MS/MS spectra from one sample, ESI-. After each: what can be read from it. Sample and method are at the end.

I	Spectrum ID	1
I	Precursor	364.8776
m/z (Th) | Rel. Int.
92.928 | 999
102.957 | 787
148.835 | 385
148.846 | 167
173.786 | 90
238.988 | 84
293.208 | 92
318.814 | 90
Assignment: Likely inorganic or metal-containing ion. (p = 0.80). Eluted at 834 s. Energy setting: 30.

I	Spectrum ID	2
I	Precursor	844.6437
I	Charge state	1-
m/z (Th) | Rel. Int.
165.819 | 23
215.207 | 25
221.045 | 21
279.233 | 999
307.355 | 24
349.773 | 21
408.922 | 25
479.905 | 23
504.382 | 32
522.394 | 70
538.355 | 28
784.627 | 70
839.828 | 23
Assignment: Tentatively the lipid PC O-38:2 (C46H90NO7P, [M+HCOO]-). (p = 0.70). Eluted at 835 s. Energy setting: 30.
Peak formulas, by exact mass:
- 279.233: C18H31O2-
- 522.394: C27H57NO6P-
- 784.627: C45H87NO7P- loss of C2H4O2

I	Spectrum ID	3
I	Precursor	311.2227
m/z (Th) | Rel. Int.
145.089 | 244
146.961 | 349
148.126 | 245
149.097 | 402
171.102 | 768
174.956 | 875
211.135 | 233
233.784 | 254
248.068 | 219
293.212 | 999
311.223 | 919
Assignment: Best ion formula, uncertain: C18H31O4-. (p = 0.67). Eluted at 836 s. Energy setting: 30.
Peak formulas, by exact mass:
- 148.126: C11H16-•
- 149.097: C10H13O-
- 171.102: C9H15O3-
- 211.135: C12H19O3-
- 293.212: C18H29O3- loss of H2O
- 311.223: precursor

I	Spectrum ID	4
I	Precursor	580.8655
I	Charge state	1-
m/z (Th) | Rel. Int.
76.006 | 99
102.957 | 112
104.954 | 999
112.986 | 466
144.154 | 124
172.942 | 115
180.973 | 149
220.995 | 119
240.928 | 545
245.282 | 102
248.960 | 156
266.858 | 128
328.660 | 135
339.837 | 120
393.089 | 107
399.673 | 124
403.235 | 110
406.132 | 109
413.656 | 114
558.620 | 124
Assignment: Likely inorganic or metal-containing ion. (p = 0.80). Eluted at 836 s. Energy setting: 30.

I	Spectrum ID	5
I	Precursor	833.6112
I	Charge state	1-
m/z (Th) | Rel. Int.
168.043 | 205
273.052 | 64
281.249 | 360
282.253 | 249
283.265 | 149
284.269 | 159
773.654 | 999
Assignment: Best ion formula, uncertain: C45H87NO10P-. What was isolated is the M+1 isotope of that ion. Eluted at 836 s. Energy setting: 30.

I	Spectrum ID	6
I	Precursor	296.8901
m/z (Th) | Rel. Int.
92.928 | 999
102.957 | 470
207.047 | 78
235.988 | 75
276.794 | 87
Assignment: Likely inorganic or metal-containing ion. (p = 0.65) The spectrum may be mixed. Eluted at 838 s. Energy setting: 30.

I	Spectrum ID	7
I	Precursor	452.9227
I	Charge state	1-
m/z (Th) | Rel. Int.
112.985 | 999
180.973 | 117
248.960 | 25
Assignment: Probably not a sample metabolite as such: salt cluster ion, C7H7O14Na6-. (p = 0.96). Eluted at 838 s. Energy setting: 30.

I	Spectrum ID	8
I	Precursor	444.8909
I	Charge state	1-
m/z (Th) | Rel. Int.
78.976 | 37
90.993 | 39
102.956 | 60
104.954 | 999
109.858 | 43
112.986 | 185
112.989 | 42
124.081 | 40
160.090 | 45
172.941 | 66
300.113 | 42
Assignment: Likely inorganic or metal-containing ion. (p = 0.80). Eluted at 839 s. Energy setting: 30.

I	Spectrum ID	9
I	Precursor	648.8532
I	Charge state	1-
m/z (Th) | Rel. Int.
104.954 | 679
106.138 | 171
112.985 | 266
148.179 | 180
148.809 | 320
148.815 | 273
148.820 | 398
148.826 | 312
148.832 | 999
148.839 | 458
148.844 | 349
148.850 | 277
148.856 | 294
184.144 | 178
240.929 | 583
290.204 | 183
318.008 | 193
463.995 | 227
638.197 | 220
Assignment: Likely inorganic or metal-containing ion. (p = 0.80). Eluted at 840 s. Energy setting: 30.

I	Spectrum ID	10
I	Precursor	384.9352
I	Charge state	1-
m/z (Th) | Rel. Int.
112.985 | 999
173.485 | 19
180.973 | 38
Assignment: Probably not a sample metabolite as such: salt cluster ion, C6O6F9Na2-. (p = 0.96). Eluted at 840 s. Energy setting: 30.

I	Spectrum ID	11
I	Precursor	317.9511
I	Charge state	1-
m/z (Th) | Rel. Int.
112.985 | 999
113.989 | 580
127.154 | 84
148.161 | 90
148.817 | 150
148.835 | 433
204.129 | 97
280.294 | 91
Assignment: Likely inorganic or metal-containing ion. (p = 0.80). Eluted at 841 s. Energy setting: 30.

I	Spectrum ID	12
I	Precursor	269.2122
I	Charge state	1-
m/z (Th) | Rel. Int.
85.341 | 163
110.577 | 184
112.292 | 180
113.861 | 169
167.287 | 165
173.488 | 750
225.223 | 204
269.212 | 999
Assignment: Best ion formula, uncertain: C16H29O3-. This scan alone may not settle the call. Some main peaks are unassigned, so the spectrum may be mixed. Eluted at 843 s. Energy setting: 30.

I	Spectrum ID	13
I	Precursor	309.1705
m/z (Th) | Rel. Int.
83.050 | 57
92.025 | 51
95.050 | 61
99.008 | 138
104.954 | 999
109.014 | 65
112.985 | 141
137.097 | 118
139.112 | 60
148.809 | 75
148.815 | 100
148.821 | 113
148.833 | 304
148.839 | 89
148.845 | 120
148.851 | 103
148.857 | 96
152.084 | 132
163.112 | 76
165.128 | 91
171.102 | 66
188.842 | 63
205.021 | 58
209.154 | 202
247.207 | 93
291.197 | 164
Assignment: Best ion formula, uncertain: C17H25O5-. This spectrum alone may not be enough to confirm it. Some main peaks are unassigned, so the spectrum may be mixed. The spectrum may be mixed. Eluted at 844 s. Energy setting: 30.

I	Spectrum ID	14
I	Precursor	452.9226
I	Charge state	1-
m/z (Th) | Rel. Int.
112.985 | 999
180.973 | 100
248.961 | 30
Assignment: Probably not a sample metabolite as such: salt cluster ion, C7H7O14Na6-. (p = 0.96). Eluted at 844 s. Energy setting: 30.

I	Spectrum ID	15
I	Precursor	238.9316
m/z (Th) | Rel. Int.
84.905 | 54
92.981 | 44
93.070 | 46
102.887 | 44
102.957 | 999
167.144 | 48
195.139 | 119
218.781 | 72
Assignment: Likely inorganic or metal-containing ion. (p = 0.65). Eluted at 845 s. Energy setting: 30.

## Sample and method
Organism: Helicoverpa armigera
Acquired on: Thermo Fusion Tribrid Orbitrap
Material: whole larvae
Medium: artificial diet
Method: negative mode
Treatment: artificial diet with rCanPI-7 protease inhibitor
Time: late response (48 h)
Run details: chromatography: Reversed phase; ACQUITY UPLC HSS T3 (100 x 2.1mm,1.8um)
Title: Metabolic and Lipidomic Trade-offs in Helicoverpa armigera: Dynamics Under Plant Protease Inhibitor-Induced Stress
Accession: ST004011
